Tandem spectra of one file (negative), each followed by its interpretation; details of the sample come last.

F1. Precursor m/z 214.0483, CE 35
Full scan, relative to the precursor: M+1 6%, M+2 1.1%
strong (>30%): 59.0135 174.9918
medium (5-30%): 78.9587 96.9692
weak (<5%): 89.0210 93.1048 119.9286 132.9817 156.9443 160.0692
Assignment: Likely glycerol-3-phosphoethanolamine, NCCOP(=O)(O)OCC(O)CO (C5H14NO6P, [M-H]-). A better scan would help confirm this. Confidence 0.72. RT 8.4 min.
Chance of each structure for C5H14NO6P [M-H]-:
glycerol-3-phosphoethanolamine, NCCOP(=O)(O)OCC(O)CO, p=0.72
NCCOP(=O)(O)OC(CO)CO (in silico), p=0.03
other, p=0.25
Peak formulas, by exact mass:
59.0135 C2H3O2-
78.9587 O3P- metaphosphate
96.9692 H2O4P- dihydrogen phosphate

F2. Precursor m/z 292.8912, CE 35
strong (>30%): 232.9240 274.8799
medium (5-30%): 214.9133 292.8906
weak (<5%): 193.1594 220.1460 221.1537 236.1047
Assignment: Reads as inorganic or metal-containing ion. Confidence 0.80. RT 8.4 min.

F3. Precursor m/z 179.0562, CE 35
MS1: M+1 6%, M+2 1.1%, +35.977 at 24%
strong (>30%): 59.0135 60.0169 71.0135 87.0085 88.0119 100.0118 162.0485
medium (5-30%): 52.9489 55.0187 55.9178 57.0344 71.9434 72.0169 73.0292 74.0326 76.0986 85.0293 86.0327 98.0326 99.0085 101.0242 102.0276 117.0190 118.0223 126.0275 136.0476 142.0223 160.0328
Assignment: C6H11O6-; most likely C6H12O6 as [M-H]-. No structure assigned. Some main peaks are unassigned, so the spectrum may be mixed. RT 8.4 min.

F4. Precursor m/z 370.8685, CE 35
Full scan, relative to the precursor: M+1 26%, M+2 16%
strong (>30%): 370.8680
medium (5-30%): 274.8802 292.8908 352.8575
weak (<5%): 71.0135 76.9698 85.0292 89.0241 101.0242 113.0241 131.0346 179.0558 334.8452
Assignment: Neutral losses: H2O to 352.8575. Small ions: 131.0346 C5H7O4-, 113.0241 C5H5O3-, 101.0242 C4H5O3-, 89.0241 C3H5O3-, 85.0292 C4H5O2-, 71.0135 C3H3O2-. Commonly read as 113.0241 (hexuronic acid or hexose fragment), though other structures fit. RT 8.3 min.

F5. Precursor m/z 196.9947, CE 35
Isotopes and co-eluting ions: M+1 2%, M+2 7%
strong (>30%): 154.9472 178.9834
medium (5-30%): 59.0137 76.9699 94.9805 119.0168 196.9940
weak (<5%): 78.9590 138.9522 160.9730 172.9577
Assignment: Reads as inorganic or metal-containing ion. Confidence 0.80. RT 8.4 min.

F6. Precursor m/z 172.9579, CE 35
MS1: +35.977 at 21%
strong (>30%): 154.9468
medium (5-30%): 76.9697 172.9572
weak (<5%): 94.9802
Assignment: Reads as inorganic or metal-containing ion. Confidence 0.80. RT 8.4 min.

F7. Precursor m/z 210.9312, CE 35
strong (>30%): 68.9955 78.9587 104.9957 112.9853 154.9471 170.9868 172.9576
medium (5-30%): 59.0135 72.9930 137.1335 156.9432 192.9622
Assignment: Reads as inorganic or metal-containing ion. Confidence 0.80. RT 8.3 min.

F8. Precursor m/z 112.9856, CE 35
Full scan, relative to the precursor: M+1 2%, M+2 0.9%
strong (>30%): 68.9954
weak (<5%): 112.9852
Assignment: Likely Trifluoroacetic acid, O=C(O)C(F)(F)F (C2HF3O2, [M-H]-). A better scan would help confirm this. Confidence 0.77. RT 8.3 min.
Chance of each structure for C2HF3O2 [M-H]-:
Trifluoroacetic acid, O=C(O)C(F)(F)F, p=0.77
other, p=0.23
Peak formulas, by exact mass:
68.9954 CF3- (CO2 lost)
112.9852 C2F3O2- (precursor)

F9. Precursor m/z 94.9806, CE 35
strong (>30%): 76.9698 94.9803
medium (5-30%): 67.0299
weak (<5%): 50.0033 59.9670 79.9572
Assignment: Reads as inorganic or metal-containing ion. Confidence 0.80. RT 8.3 min.

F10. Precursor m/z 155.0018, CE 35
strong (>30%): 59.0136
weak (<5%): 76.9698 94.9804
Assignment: Tentative composition C3H7O5S-. This spectrum alone may not be enough to confirm it. Confidence 0.84. The spectrum may be mixed. RT 8.4 min.
Chance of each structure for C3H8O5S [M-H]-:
LLQ, O=S(=O)(O)CC(O)CO, p=0.45
2,2-dihydroxypropane-1-sulfonic acid, CC(O)(O)CS(=O)(=O)O, p=0.03
other, p=0.52
Peak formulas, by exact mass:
59.0136 C2H3O2- (CH4O3S lost)

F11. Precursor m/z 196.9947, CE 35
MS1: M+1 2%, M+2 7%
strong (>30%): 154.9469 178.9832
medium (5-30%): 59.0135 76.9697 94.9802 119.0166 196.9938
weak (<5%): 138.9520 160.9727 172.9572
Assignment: Reads as inorganic or metal-containing ion. Confidence 0.80. RT 8.3 min.

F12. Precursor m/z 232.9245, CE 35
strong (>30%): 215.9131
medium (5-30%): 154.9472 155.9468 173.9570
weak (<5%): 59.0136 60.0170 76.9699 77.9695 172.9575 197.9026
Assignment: Reads as inorganic or metal-containing ion. Confidence 0.80. RT 8.4 min.

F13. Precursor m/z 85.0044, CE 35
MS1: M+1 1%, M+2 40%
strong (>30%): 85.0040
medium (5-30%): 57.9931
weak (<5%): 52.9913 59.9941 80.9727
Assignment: C2HN2O2-; most likely C2H2N2O2 as [M-H]-. No structure assigned. RT 8.3 min.

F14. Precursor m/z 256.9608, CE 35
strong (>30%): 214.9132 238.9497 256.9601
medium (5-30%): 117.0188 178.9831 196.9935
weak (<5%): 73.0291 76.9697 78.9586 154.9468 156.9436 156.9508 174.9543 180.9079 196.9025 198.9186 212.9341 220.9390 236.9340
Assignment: Reads as inorganic or metal-containing ion. Confidence 0.80. RT 8.3 min.

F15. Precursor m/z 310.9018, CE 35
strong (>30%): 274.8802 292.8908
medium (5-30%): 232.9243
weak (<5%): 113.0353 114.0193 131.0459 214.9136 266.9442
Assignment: Reads as inorganic or metal-containing ion. Confidence 0.80. RT 8.4 min.

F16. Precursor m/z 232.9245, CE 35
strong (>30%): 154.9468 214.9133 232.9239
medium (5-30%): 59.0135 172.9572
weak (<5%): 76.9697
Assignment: Reads as inorganic or metal-containing ion. Confidence 0.80. RT 8.3 min.

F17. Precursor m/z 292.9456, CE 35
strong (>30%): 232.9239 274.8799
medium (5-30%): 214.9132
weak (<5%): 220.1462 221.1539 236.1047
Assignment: Reads as inorganic or metal-containing ion. Confidence 0.80. The spectrum may be mixed. RT 8.3 min.

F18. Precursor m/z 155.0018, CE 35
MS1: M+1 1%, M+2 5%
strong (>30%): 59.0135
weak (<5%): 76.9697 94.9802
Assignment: Tentative composition C3H7O5S-. This spectrum alone may not be enough to confirm it. Confidence 0.84. RT 8.3 min.
Chance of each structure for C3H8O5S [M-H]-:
LLQ, O=S(=O)(O)CC(O)CO, p=0.45
2,2-dihydroxypropane-1-sulfonic acid, CC(O)(O)CS(=O)(=O)O, p=0.03
other, p=0.52
Peak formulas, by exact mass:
59.0135 C2H3O2- (CH4O3S lost)

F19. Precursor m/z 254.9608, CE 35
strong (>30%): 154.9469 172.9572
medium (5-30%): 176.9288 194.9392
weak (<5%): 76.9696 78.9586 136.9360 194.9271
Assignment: Reads as inorganic or metal-containing ion. Confidence 0.80. The spectrum may be mixed. RT 8.3 min.

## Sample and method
Source: Homo sapiens
Acquired on: Thermo Orbitrap Fusion Lumos Tribrid
Sample: material: pre-infusion CD19 CAR-T cells; clinical group: leukemia; method: HILIC negative mode; sample source: CAR-T cells; outcome: Long term responders
Study: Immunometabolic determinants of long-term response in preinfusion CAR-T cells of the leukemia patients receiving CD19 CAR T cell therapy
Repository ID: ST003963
